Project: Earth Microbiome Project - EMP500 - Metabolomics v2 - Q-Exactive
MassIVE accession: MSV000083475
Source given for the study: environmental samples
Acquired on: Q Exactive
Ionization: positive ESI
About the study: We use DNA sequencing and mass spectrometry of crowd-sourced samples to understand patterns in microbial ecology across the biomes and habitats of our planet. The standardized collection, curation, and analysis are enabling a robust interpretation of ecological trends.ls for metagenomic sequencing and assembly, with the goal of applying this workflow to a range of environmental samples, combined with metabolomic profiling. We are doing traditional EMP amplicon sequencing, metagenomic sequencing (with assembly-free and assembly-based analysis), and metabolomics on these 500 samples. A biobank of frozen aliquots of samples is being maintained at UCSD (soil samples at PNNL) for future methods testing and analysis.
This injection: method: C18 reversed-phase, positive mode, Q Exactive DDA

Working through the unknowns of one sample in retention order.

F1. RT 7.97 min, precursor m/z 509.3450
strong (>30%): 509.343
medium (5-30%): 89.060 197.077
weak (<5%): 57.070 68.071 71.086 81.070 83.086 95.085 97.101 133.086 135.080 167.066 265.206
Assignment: Low-mass fragments fit 133.086 C6H13O3+, 95.085 C7H11+, 89.060 C4H9O2+, 83.086 C6H11+, 81.070 C6H9+, 71.086 C5H11+, 57.070 C4H9+. No confident formula. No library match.

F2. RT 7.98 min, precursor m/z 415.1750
strong (>30%): 107.049 [C7H7O+]
medium (5-30%): 83.049 [C5H7O+] 119.085 [C9H11+] 159.081 [C11H11O+] 415.175 [precursor]
weak (<5%): 55.055 81.070 95.086 97.101 107.085 121.065 121.101 125.096 149.059
Assignment: Ion formula probably C23H27O7+. This scan alone may not settle the call.

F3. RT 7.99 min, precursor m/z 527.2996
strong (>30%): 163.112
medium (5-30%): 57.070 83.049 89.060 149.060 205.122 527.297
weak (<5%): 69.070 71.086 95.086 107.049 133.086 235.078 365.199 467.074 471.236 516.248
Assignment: Formula candidates: C31H43O7+ 0.64. Assuming C31H43O7+: main product ions: 205.122 C13H17O2+, 163.112 C11H15O+, 149.060 C9H9O2+, 107.049 C7H7O+, 83.049 C5H7O+, 57.070 C4H9+. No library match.

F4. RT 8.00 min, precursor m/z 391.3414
strong (>30%): 71.086 [C5H11+] 89.060 133.086
medium (5-30%): 57.070 [C4H9+] 69.070 [C5H9+] 81.070 [C6H9+] 85.101 [C6H13+] 95.085 [C7H11+] 97.101 [C7H13+] 107.085 [C8H11+] 149.023 177.112 195.122 [C8H19O5+]
weak (<5%): 73.065 [C4H9O+] 93.070 [C7H9+] 123.117 [C9H15+] 133.101 [C10H13+] 151.097 [C6H15O4+]
Assignment: Tentatively 2-[2-[2-(2-tetradecoxyethoxy)ethoxy]ethoxy]ethanol, CCCCCCCCCCCCCCOCCOCCOCCOCCO or a related isomer (C22H46O5, [M+H]+).
Structure candidates for C22H46O5 [M+H]+, most likely first: 2-[2-[2-(2-tetradecoxyethoxy)ethoxy]ethoxy]ethanol, CCCCCCCCCCCCCCOCCOCCOCCOCCO, p=64%; other, p=36%

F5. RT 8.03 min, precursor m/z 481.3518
strong (>30%): 55.055 [C4H7+] 67.055 [C5H7+] 69.070 [C5H9+] 81.070 [C6H9+] 83.086 [C6H11+] 95.085 [C7H11+] 97.101 [C7H13+] 107.085 [C8H11+] 121.101 [C9H13+] 125.096 [C8H13O+] 189.112 [C9H17O4+] 481.346
medium (5-30%): 87.044 [C4H7O2+] 93.070 [C7H9+] 109.101 [C8H13+] 135.116 [C10H15+] 227.127 [C12H19O4+] 425.213
Assignment: Ion formula probably C28H49O6+.

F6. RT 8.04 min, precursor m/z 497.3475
strong (>30%): 93.070 [C7H9+] 139.075 [C8H11O2+] 167.070 [C9H11O3+] 497.351 [precursor]
medium (5-30%): 57.070 [C4H9+] 69.070 [C5H9+] 71.086 [C5H11+] 79.054 [C6H7+] 81.070 [C6H9+] 83.085 [C6H11+] 85.101 [C6H13+] 95.085 [C7H11+] 103.075 [C5H11O2+] 109.101 [C8H13+] 111.080 [C7H11O+] 121.065 [C8H9O+] 313.274 [C19H37O3+] 441.211
Assignment: Ion formula probably C28H49O7+. This scan alone may not settle the call.

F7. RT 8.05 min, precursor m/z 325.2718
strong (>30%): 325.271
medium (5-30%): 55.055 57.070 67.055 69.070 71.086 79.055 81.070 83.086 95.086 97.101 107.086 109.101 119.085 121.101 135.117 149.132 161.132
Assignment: Low-mass fragments fit 149.132 C11H17+, 135.117 C10H15+, 121.101 C9H13+, 119.085 C9H11+, 109.101 C8H13+, 107.086 C8H11+, 97.101 C7H13+, 95.086 C7H11+, 83.086 C6H11+, 81.070 C6H9+, 79.055 C6H7+, 71.086 C5H11+, 69.070 C5H9+, 67.055 C5H7+, 55.055 C4H7+. No confident formula. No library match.

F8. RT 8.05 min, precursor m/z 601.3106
strong (>30%): 179.068 [C8H12NaO3+] 259.034 [C8H13NaO6P+] 315.096 [C12H21NaO6P+] 601.311 [precursor]
medium (5-30%): 177.029 [C4H11NaO4P+] 213.029 [C7H11NaO4P+] 443.179 [C19H33NaO8P+] 471.176 [C20H33NaO9P+] 499.243 [C23H41NaO8P+] 527.238 [C24H41NaO9P+] 545.249 [C24H43NaO10P+]
weak (<5%): 215.044 [C7H13NaO4P+] 241.023 [C8H11NaO5P+] 287.101 [C11H21NaO5P+] 369.108 [C15H23NaO7P+] 397.102 425.170 501.258 [C23H43NaO8P+]
Assignment: Ion C28H51NaO10P+, likely [M+Na]+ of C28H51O10P; structure open.

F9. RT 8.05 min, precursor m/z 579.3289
strong (>30%): 180.989 [C4H6O6P+] 235.000 [C7H8O7P+] 262.995 [C8H8O8P+]
medium (5-30%): 55.018 [C3H3O+] 145.005 [C5H6O3P+] 152.995 [C3H6O5P+] 162.979 [C4H4O5P+] 188.994 [C6H6O5P+] 191.010 [C6H8O5P+] 207.005 [C6H8O6P+] 216.989 [C7H6O6P+] 219.005 [C7H8O6P+] 237.052 [C8H14O6P+] 244.984 [C8H6O7P+] 319.057 375.120 393.131 [C16H26O9P+] 449.193 [C20H34O9P+]
Assignment: Ion C28H52O10P+, likely [M+H]+ of C28H51O10P; structure open.
Structure candidates for C28H51O10P [M+H]+, most likely first: CCCCOC(=O)CC(C(=O)OCCCC)P(=O)(OCCCC)C(CC(=O)OCCCC)C(=O)OCCCC (in silico), p=18%; other, p=82%

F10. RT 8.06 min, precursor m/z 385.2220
strong (>30%): 127.039 [C6H7O3+] 199.023 [C8H7O6+]
medium (5-30%): 57.070 [C4H9+] 69.070 [C5H9+] 81.034 [C5H5O+] 81.070 [C6H9+] 95.085 [C7H11+] 97.065 [C6H9O+] 107.085 [C8H11+] 109.028 [C6H5O2+] 109.101 [C8H13+] 121.101 [C9H13+] 135.117 [C10H15+] 147.117 [C11H15+] 153.018 [C7H5O4+] 171.029 [C7H7O5+] 217.034 [C8H9O7+] 367.337
Assignment: Ion C20H33O7+, likely [M+H]+ of C20H32O7; structure open.

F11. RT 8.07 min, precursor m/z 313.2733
strong (>30%): 57.070 [C4H9+] 71.086 [C5H11+] 85.101 [C6H13+] 95.085 [C7H11+] 313.275 [precursor]
medium (5-30%): 55.055 [C4H7+] 57.034 [C3H5O+] 67.055 [C5H7+] 69.070 [C5H9+] 81.070 [C6H9+] 83.086 [C6H11+] 97.101 [C7H13+] 109.101 [C8H13+] 123.117 [C9H15+] 257.247 [C16H33O2+]
weak (<5%): 107.086 [C8H11+] 121.101 [C9H13+] 127.112 [C8H15O+]
Assignment: Likely the lipid MG 16:0 (C19H38O4, [M+H-H2O]+).

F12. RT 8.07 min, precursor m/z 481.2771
strong (>30%): 481.276 [precursor]
medium (5-30%): 55.055 [C4H7+] 69.070 [C5H9+] 81.070 [C6H9+] 83.086 [C6H11+] 95.085 [C7H11+] 97.101 [C7H13+] 107.086 [C8H11+] 121.101 [C9H13+] 125.096 [C8H13O+] 189.112 [C9H17O4+]
weak (<5%): 67.055 [C5H7+] 87.044 [C4H7O2+] 93.070 [C7H9+] 111.080 [C7H11O+] 135.117 [C10H15+] 227.128 [C12H19O4+] 425.214 [C20H34NaO8+]
Assignment: Ion C24H42NaO8+, likely [M+Na]+ of C24H42O8; structure open. Another ion of the same compound would help confirm this.

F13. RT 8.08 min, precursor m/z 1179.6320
strong (>30%): 259.033 [C8H13NaO6P+] 315.096 [C12H21NaO6P+] 601.311
medium (5-30%): 177.029 [C4H11NaO4P+] 179.068 [C8H12NaO3+] 499.240 527.239 545.249 601.212
weak (<5%): 176.082 213.030 215.044 241.023 369.104 397.102 443.180 572.246 635.435
Assignment: Ion C56H102NaO20P2+, likely [2M+Na]+ of C28H51O10P; structure open. Another ion of the same compound would help confirm this.

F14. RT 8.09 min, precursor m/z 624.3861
strong (>30%): 180.989 [C4H6O6P+] 235.000 [C7H8O7P+] 262.995 [C8H8O8P+]
medium (5-30%): 57.070 [C4H9+] 89.060 [C4H9O2+] 152.994 [C3H6O5P+] 162.979 [C4H4O5P+] 216.990 [C7H6O6P+] 219.005 [C7H8O6P+] 237.052 [C8H14O6P+] 244.985 [C8H6O7P+] 293.113 319.057 [C12H16O8P+] 375.120 393.130 449.193 505.256
weak (<5%): 199.002
Assignment: Ion formula probably C30H59NO10P+.

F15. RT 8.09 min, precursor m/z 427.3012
strong (>30%): 427.303 [precursor]
medium (5-30%): 57.070 [C4H9+] 69.070 [C5H9+] 71.086 [C5H11+] 81.070 [C6H9+] 83.086 [C6H11+] 95.085 [C7H11+] 97.101 [C7H13+] 107.085 [C8H11+] 109.101 [C8H13+] 121.101 [C9H13+] 157.101 [C12H13+] 165.091 [C10H13O2+] 173.096 [C12H13O+] 269.189 409.347
weak (<5%): 67.055 [C5H7+] 135.117 [C10H15+]
Assignment: Ion formula probably C22H44NaO6+. Another ion of the same compound would help confirm this.

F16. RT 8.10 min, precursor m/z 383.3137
strong (>30%): 57.070 [C4H9+] 71.086 [C5H11+] 81.070 [C6H9+] 95.085 [C7H11+] 109.065 [C7H9O+] 169.013
medium (5-30%): 67.055 [C5H7+] 69.070 [C5H9+] 83.086 [C6H11+] 85.065 [C5H9O+] 85.101 [C6H13+] 97.065 [C6H9O+] 97.101 [C7H13+] 109.101 [C8H13+] 127.075 [C7H11O2+] 151.002 197.008 239.236 [C16H31O+]
Assignment: Ion formula probably C21H44NaO4+. May be an in-source fragment.

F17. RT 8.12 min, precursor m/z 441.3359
strong (>30%): 69.070 [C5H9+] 81.070 [C6H9+] 83.086 [C6H11+] 93.070 [C7H9+] 95.086 [C7H11+] 107.085 [C8H11+] 109.101 [C8H13+] 119.085 [C9H11+] 121.101 [C9H13+] 123.116 [C9H15+] 135.116 [C10H15+] 149.132 [C11H17+] 161.132 [C12H17+] 423.321
medium (5-30%): 57.070 [C4H9+] 71.086 [C5H11+] 133.101 [C10H13+] 159.117 [C12H15+]
Assignment: Composition C29H45O3+; not identified further.

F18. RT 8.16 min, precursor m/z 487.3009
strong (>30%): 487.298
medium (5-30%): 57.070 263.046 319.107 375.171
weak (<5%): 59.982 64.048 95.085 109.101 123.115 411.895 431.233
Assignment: Low-mass fragments fit 109.101 C8H13+, 57.070 C4H9+. No confident formula. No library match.

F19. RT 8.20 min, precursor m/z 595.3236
strong (>30%): 57.070 [C4H9+] 89.023 [C3H5O3+] 99.008 [C4H3O3+] 180.990 [C4H6O6P+]
medium (5-30%): 71.013 [C3H3O2+] 98.984 [H4O4P+] 117.018 [C4H5O4+] 152.995 [C3H6O5P+] 155.070 [C8H11O3+] 162.979 [C4H4O5P+] 173.081 [C8H13O4+] 199.000 [C4H8O7P+] 237.053 [C8H14O6P+] 353.063 [C12H18O10P+] 409.126 [C16H26O10P+]
weak (<5%): 145.086 [C7H13O3+] 253.047 [C8H14O7P+] 278.987
Assignment: Ion formula probably C28H52O11P+.

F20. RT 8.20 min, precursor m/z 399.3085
strong (>30%): 57.070 [C4H9+] 69.070 [C5H9+] 95.085 [C7H11+] 97.065 [C6H9O+] 125.060 [C7H9O2+] 143.070 [C7H11O3+] 399.309 [precursor]
medium (5-30%): 67.054 [C5H7+] 71.086 [C5H11+] 81.070 [C6H9+] 83.086 [C6H11+] 85.065 [C5H9O+] 85.101 [C6H13+] 97.101 [C7H13+] 109.101 [C8H13+] 113.060 [C6H9O2+] 115.075 [C6H11O2+] 123.117 [C9H15+]
Assignment: Ion formula probably C23H43O5+.

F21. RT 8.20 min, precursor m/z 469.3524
strong (>30%): 55.055 [C4H7+] 57.070 [C4H9+] 69.070 [C5H9+] 71.086 [C5H11+] 81.070 [C6H9+] 83.086 [C6H11+] 85.101 [C6H13+] 95.085 [C7H11+] 97.101 [C7H13+] 111.080 [C7H11O+] 125.096 [C8H13O+] 175.096 [C8H15O4+] 189.112 [C9H17O4+] 469.354 [precursor]
medium (5-30%): 67.054 [C5H7+] 107.085 [C8H11+] 109.101 [C8H13+] 227.128 [C12H19O4+]
Assignment: Ion formula probably C27H49O6+.

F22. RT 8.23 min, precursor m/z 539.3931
strong (>30%): 57.070 [C4H9+] 81.070 [C6H9+] 95.086 [C7H11+] 284.267 539.393 [precursor]
medium (5-30%): 67.054 [C5H7+] 71.086 [C5H11+] 109.101 [C8H13+] 111.044 [C6H7O2+] 121.101 [C9H13+] 135.117 [C10H15+] 145.101 [C11H13+] 163.112 [C11H15O+] 181.122 [C11H17O2+] 191.106 [C12H15O2+] 227.128 [C12H19O4+] 283.154 [C15H23O5+] 283.263 [C18H35O2+]
Assignment: Ion formula probably C31H55O7+. This scan alone may not settle the call.

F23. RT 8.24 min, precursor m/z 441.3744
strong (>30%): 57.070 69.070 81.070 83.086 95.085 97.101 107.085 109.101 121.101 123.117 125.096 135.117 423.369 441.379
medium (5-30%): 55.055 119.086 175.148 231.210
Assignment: Low-mass fragments fit 135.117 C10H15+, 125.096 C8H13O+, 123.117 C9H15+, 121.101 C9H13+, 119.086 C9H11+, 109.101 C8H13+, 107.085 C8H11+, 97.101 C7H13+, 95.085 C7H11+, 83.086 C6H11+, 81.070 C6H9+, 69.070 C5H9+. No confident formula. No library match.

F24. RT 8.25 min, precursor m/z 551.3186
strong (>30%): 551.318 [precursor]
medium (5-30%): 449.251 [C23H38NaO7+] 451.267 [C23H40NaO7+] 477.245 [C24H38NaO8+]
weak (<5%): 91.102 94.118 119.086 211.093 [C9H16NaO4+] 393.187 [C19H30NaO7+] 421.182 [C20H30NaO8+] 495.255 [C24H40NaO9+]
Assignment: Ion C28H48NaO9+, likely [M+Na]+ of C28H48O9; structure open. Another ion of the same compound would help confirm this.

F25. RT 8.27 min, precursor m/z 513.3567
strong (>30%): 95.086 [C7H11+] 107.085 [C8H11+] 147.117 [C11H15+] 185.133 [C14H17+] 191.179 [C14H23+] 203.143 [C14H19O+] 203.179 [C15H23+]
medium (5-30%): 81.070 [C6H9+] 109.101 [C8H13+] 121.101 [C9H13+] 135.117 [C10H15+] 159.116 [C12H15+] 161.133 [C12H17+] 179.107 [C11H15O2+] 187.148 [C14H19+] 189.127 [C13H17O+] 189.164 [C14H21+] 513.357 [precursor]
Assignment: Ion C30H50NaO5+, likely [M+Na]+ of C30H50O5; structure open. This scan alone may not settle the call.
